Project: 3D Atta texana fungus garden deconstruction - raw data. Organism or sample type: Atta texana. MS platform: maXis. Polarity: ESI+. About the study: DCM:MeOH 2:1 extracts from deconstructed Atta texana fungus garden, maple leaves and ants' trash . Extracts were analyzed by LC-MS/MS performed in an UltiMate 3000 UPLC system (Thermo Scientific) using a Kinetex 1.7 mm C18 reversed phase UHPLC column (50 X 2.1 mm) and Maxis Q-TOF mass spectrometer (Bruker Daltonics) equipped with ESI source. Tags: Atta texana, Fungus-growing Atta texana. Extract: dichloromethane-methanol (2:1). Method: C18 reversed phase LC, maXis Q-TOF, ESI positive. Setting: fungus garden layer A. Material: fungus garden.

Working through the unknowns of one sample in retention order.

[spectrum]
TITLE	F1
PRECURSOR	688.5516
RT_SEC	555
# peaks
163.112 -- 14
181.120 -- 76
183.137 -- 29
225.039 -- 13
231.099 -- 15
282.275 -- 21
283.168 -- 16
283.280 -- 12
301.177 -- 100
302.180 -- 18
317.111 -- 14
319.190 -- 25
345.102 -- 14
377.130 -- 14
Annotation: Best ion formula, uncertain: C42H74NO6+. This scan alone may not settle the call. Some main peaks are unassigned, so the spectrum may be mixed.

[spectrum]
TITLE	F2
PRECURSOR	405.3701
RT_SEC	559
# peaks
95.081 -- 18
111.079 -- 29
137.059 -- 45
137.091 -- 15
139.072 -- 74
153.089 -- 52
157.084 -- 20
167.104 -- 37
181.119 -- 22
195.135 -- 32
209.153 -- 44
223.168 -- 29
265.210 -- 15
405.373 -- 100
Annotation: No confident formula. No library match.

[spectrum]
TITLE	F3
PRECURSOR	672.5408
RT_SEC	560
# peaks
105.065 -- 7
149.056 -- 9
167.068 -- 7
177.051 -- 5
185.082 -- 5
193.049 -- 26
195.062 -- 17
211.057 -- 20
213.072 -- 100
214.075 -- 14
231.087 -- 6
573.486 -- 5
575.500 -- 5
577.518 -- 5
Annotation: Best ion formula, uncertain: C38H74NO8+. This scan alone may not settle the call. Some main peaks are unassigned, so the spectrum may be mixed.

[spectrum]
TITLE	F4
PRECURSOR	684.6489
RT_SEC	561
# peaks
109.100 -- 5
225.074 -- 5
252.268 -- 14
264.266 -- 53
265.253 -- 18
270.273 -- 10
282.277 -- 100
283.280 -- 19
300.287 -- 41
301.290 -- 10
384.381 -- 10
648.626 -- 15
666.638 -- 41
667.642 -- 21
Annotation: Composition C42H86NO5+; not identified further. This scan alone may not settle the call.

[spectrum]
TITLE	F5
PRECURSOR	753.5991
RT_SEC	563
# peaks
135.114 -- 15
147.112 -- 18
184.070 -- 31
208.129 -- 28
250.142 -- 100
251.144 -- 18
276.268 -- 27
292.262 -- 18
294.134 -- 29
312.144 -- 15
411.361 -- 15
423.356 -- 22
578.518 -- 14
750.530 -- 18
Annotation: Low-mass fragments fit 147.112 C6H15N2O2+. No confident formula. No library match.

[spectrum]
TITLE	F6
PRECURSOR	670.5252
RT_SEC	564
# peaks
95.081 -- 10
109.098 -- 11
111.116 -- 9 = C8H15+
149.129 -- 11
205.189 -- 7
211.060 -- 100 = C10H11O5+
212.067 -- 10
213.071 -- 16
229.072 -- 10 = C10H13O6+
245.227 -- 7 = C18H29+
313.278 -- 9
573.485 -- 19 = C37H65O4+ (loss of CH7NO4)
575.498 -- 11
577.513 -- 8
Annotation: Best ion formula, uncertain: C38H72NO8+. This scan alone may not settle the call.
Structure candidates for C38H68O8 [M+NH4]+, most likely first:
10% CCCCCCCCCCCCC(O)C1CCC(C(O)CCC2CC(CCCCCC(O)CC3=CC(C)OC3=O)OC(C)(C)O2)O1
9% CCCCCCCCCCCCC(O)C1CCC(C(O)CCCC2OC(C)(C)OC2CCCCCC(O)CC2=CC(C)OC2=O)O1
3% CCCCCCCCCCCCCCC(O)C1CC(O)C(C2CCC(CCCCCC(O)CC3=CC(C)OC3=O)OC(C)(C)O2)O1
3% CCCCCCCCCCCCC1OC(C)(C)OC1CCC(O)C1CCC(CC(O)CCCCCC(O)CC2=CC(C)OC2=O)O1
3% CCCCCCCCCCCCC(O)C1CCC(C(O)CCC(O)C2CCC(CCCCCCC(O)CC3=CC(C)OC3=O)O2)O1
72% not listed

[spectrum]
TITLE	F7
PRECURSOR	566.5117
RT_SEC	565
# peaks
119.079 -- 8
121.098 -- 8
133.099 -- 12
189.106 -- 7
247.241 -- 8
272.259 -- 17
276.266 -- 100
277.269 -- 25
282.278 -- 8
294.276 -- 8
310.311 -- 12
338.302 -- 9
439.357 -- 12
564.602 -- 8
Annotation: Composition C35H68NO4+; not identified further. This scan alone may not settle the call.

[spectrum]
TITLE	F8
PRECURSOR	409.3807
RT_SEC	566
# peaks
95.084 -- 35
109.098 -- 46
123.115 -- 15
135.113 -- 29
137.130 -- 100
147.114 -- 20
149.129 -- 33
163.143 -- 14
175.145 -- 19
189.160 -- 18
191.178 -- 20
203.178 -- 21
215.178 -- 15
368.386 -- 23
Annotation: Best ion formula, uncertain: C30H49+. This scan alone may not settle the call. Some main peaks are unassigned, so the spectrum may be mixed.

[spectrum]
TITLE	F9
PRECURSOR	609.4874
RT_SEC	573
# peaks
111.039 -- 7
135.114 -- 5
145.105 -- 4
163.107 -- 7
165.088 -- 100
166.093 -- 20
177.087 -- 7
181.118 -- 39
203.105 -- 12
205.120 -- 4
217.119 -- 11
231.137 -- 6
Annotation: Best ion formula, uncertain: C40H65O4+. This scan alone may not settle the call. Some main peaks are unassigned, so the spectrum may be mixed.

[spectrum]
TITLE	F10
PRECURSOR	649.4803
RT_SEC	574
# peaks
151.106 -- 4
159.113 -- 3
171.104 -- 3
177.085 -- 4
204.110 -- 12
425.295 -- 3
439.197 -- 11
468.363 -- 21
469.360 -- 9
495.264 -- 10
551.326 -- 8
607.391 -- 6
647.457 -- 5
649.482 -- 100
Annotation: Low-mass fragments fit 159.113 C7H15N2O2+. No confident formula. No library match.

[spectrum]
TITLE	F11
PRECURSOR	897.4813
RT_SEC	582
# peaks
107.046 -- 18
163.109 -- 71
205.123 -- 10 = C13H17O2+
220.184 -- 11
415.179 -- 15 = C16H31O12+
471.234 -- 22 = C34H31O2+
563.229 -- 100 = C32H35O9+
564.236 -- 34 = C32H36O9+•
609.254 -- 7
619.288 -- 33 = C36H43O9+
620.297 -- 12 = C36H44O9+•
675.352 -- 44 = C40H51O9+
676.353 -- 22
711.275 -- 10
Annotation: Best ion formula, uncertain: C53H69O12+.
Structure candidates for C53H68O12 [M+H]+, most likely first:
14% CC(C)(C)c1cc(CCC(=O)OCC(COC(=O)CCc2ccc(O)cc2)(COC(=O)CCc2ccc(O)cc2)COC(=O)CCc2cc(C(C)(C)C)c(O)c(C(C)(C)C)c2)ccc1O (in silico)
86% not listed

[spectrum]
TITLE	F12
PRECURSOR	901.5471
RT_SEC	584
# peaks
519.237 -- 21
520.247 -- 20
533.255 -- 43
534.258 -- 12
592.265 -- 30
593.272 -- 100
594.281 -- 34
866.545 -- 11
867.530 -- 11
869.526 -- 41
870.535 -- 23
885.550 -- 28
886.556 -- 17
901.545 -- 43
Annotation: Best ion formula, uncertain: C55H73N4O7+. Another ion of the same compound would help confirm this.

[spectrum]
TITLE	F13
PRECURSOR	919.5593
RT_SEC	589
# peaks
576.275 -- 17 = C37H38NO5+
591.257 -- 44
592.258 -- 40 = C36H36N2O6+•
609.278 -- 19
651.275 -- 16
691.318 -- 100
692.320 -- 65 = C42H46NO8+
701.335 -- 16 = C44H47NO7+•
744.360 -- 16
899.539 -- 18
901.542 -- 24 = C55H73N4O7+ (loss of H2O)
902.549 -- 16
917.547 -- 32
919.555 -- 62 = C55H75N4O8+ precursor
Annotation: Best ion formula, uncertain: C55H75N4O8+. This scan alone may not settle the call.

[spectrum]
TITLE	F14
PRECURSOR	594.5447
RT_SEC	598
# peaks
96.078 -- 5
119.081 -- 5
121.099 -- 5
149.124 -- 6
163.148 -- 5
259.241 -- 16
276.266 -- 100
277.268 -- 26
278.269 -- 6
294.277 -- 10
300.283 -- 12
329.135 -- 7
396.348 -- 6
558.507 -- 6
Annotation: Best ion formula, uncertain: C37H72NO4+. Some main peaks are unassigned, so the spectrum may be mixed.

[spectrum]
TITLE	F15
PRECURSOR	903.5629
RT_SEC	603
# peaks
520.248 -- 14 = C34H34NO4+
548.279 -- 9 = C36H38NO4+
549.244 -- 12
591.259 -- 75 = C35H35N4O5+
592.259 -- 32 = C36H36N2O6+•
593.275 -- 17 = C35H37N4O5+
594.257 -- 9 = C35H36N3O6+
608.265 -- 27 = C37H38NO7+
609.274 -- 100 = C37H39NO7+•
610.268 -- 50 = C36H38N2O7+•
885.562 -- 31
886.557 -- 16 = C55H74N4O6+•
901.544 -- 13
903.566 -- 99 = C55H75N4O7+ precursor
Annotation: Ion C55H75N4O7+, likely [M+H]+ of C55H74N4O7; structure open.

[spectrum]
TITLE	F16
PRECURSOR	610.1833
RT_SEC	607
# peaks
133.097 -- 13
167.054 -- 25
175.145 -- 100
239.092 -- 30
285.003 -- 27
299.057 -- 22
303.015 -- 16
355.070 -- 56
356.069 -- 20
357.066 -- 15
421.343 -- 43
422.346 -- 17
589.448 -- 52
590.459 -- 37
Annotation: Likely siloxane background ion. This scan alone may not settle the call.

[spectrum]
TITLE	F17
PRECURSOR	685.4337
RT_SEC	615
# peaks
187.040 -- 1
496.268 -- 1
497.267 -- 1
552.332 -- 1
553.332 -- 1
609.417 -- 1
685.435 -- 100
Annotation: Best ion formula, uncertain: C42H63NaO4P+. Another ion of the same compound would help confirm this.

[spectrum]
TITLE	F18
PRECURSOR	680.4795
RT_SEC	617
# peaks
383.141 -- 5 = C22H24O4P+
437.337 -- 9
439.203 -- 29 = C26H32O4P+
440.206 -- 5
495.262 -- 100
496.269 -- 32
497.277 -- 7
551.327 -- 94 = C34H48O4P+ (loss of C8H19N)
552.328 -- 27
553.338 -- 6
607.391 -- 56 = C38H56O4P+ (loss of C4H11N)
608.393 -- 21
663.452 -- 19 = C42H64O4P+ (loss of NH3)
664.455 -- 13
Annotation: Best ion formula, uncertain: C42H67NO4P+.

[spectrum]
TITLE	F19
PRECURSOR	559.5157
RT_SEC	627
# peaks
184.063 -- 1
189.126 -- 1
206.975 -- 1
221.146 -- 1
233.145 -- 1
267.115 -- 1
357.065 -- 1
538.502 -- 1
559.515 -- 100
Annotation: Composition C34H68N2NaO2+; not identified further. Another ion of the same compound would help confirm this.

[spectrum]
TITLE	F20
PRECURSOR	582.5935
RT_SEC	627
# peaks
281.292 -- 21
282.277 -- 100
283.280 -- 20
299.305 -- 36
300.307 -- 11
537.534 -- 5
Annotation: Best ion formula, uncertain: C36H76N3O2+. This scan alone may not settle the call.

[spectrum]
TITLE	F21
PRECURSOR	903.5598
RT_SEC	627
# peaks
533.230 -- 9
563.229 -- 76 = C33H31N4O5+
564.234 -- 40 = C33H32N4O5+•
565.240 -- 15
591.257 -- 11 = C35H35N4O5+
607.259 -- 44
608.258 -- 14
622.244 -- 25 = C35H34N4O7+•
623.252 -- 100 = C35H35N4O7+
624.254 -- 39
625.267 -- 31 = C35H37N4O7+
626.266 -- 12
901.550 -- 28
903.562 -- 23 = C55H75N4O7+ precursor
Annotation: Ion C55H75N4O7+, likely [M+H]+ of C55H74N4O7; structure open. This scan alone may not settle the call.

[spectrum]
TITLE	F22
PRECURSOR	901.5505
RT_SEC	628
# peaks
563.229 -- 71 = C33H31N4O5+
564.233 -- 27
565.246 -- 21 = C33H33N4O5+
591.263 -- 25 = C37H37NO6+•
592.261 -- 13
593.267 -- 12 = C36H37N2O6+
607.252 -- 76 = C35H35N4O6+
608.255 -- 35
622.251 -- 49 = C36H36N3O7+
623.248 -- 100 = C35H35N4O7+
624.258 -- 67 = C35H36N4O7+•
625.261 -- 65
626.261 -- 24
901.554 -- 39 = C55H73N4O7+ precursor
Annotation: Best ion formula, uncertain: C55H73N4O7+. This scan alone may not settle the call.
Structure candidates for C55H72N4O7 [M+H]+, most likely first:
11% C=CC1=C(C)C2=NC1=CC1=NC(=C(CC)C1=CO)C=c1[nH]c3c(c1C)C(=O)C(O)(C(=O)OC)C=3C1=NC(=C2)C(C)C1CCC(=O)OCC=C(C)CCCC(C)CCCC(C)CCCC(C)C
5% C=CC1=C(C)C2=NC1=CC1=NC(=CC3=NC4=C(C5=NC(=C2)C(C)C5CCC(=O)OCC=C(C)CCCC(C)CCCC(C)CCCC(C)C)C2(C(=O)OC)OOC2(O)C4=C3C)C(CC)=C1C
84% not listed

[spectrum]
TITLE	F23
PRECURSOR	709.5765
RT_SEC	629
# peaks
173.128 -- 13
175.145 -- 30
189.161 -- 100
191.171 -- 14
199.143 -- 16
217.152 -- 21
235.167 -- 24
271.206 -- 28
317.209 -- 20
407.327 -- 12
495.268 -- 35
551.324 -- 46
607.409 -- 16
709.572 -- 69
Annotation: Composition C46H77O5+; not identified further. This scan alone may not settle the call. Some main peaks are unassigned, so the spectrum may be mixed.

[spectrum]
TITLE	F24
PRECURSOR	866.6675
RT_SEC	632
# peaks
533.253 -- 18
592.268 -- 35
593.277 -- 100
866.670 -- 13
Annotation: Best ion formula, uncertain: C48H93NNaO10+. Another ion of the same compound would help confirm this. Some main peaks are unassigned, so the spectrum may be mixed.

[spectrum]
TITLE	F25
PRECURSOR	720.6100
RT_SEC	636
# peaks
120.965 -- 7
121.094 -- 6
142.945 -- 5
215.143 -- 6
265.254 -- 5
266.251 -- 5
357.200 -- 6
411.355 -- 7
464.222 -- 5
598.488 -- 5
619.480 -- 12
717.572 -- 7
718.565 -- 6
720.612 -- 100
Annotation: Best ion formula, uncertain: C44H82NO6+. This scan alone may not settle the call.

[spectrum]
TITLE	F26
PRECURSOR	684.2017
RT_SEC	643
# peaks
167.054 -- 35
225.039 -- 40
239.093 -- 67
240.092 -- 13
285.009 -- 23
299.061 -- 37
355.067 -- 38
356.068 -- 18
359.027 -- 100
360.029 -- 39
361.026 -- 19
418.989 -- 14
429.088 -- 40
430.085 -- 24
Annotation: Likely siloxane background ion.

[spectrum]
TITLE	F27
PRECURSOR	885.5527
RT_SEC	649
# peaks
175.150 -- 3
533.257 -- 4 = C33H33N4O3+
547.227 -- 2
591.255 -- 2
592.258 -- 13 = C36H36N2O6+•
593.269 -- 13
594.276 -- 5 = C41H38O4+•
607.269 -- 3 = C36H37N3O6+•
609.264 -- 6
613.473 -- 4
614.468 -- 3 = C40H60N3O2+
825.531 -- 6 = C53H69N4O4+ (loss of C2H4O2)
826.539 -- 8
885.552 -- 100 = C55H73N4O6+ precursor
Annotation: Best ion formula, uncertain: C55H73N4O6+. Likely class: Tetrapyrroles and derivatives.
Structure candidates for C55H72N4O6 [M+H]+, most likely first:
14% CCC1c2cc3[nH]c4c(c3C)C(=O)C(C(=O)OC)=c4c3nc(cc4[nH]c(cc(n2)C1C)c(=C(C)O)c4C)C(C)C3CCC(=O)OCC=C(C)CCCC(C)CCC=C(C)CCC=C(C)C
12% CC=C1c2cc3[nH]c4c(c3C)C(=O)C(C(=O)OC)=c4c3nc(cc4[nH]c(cc(n2)C1C)c(=C(C)O)c4C)C(C)C3CCC(=O)OCC=C(C)CCCC(C)CCCC(C)CCC=C(C)C
11% CC=C1c2cc3[nH]c4c(c5nc(cc6[nH]c(cc(n2)C1C)c(C(C)=O)c6C)C(C)C5CCC(=O)OCC=C(C)CCCC(C)CCCC(C)CCC=C(C)C)C(C(=O)OC)=C(O)c4c3C
4% Pheophytin-b, C=Cc1c(C)c2cc3nc(c4c5[nH]c(cc6nc(cc1[nH]2)C(C=O)=C6CC)c(C)c5C(=O)C4C(=O)OC)C(CCC(=O)OCC=C(C)CCCC(C)CCCC(C)CCCC(C)C)C3C
59% not listed

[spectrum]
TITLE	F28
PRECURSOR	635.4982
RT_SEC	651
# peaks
127.140 -- 4
217.193 -- 6
445.348 -- 5
467.286 -- 4
617.489 -- 100 = C40H66NaO3+ (loss of H2O)
618.495 -- 37 = C40H67NaO3+•
619.484 -- 7
633.448 -- 5
635.502 -- 37 = C40H68NaO4+ precursor
Annotation: Best ion formula, uncertain: C40H68NaO4+.

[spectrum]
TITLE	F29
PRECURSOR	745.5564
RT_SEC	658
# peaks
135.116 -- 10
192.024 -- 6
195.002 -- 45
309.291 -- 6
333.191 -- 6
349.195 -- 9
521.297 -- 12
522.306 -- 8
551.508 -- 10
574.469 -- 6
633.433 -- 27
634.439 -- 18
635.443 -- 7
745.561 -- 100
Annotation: Low-mass fragments fit 135.116 C10H15+. No confident formula. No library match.
